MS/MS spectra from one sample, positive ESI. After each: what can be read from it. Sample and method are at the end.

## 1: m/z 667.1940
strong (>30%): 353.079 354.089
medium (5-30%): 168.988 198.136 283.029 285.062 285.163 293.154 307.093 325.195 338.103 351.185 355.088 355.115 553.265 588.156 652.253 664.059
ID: Formula candidates: C24H35N4O18+ (87% of fragment height). tR 3.1 min.

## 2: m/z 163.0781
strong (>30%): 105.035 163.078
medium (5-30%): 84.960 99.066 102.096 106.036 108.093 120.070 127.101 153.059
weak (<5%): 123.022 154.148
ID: Precursor loses HCl to 127.101. tR 3.1 min.

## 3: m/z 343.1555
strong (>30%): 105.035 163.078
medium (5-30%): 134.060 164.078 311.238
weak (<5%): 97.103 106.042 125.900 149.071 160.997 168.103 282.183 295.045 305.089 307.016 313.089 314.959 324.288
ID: The ion is C20H23O5+. A better scan would help confirm this. Much of the strong signal is not assigned to this ion. tR 3.1 min.

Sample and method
Sample origin: Homo sapiens
Mass spectrometer: maXis
Preparation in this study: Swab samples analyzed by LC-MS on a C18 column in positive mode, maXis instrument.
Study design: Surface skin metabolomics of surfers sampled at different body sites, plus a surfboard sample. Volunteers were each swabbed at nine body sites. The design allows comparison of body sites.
Run details: material: surfboard swab; method: C18 column, positive mode, maXis
Study: Surferbiome London
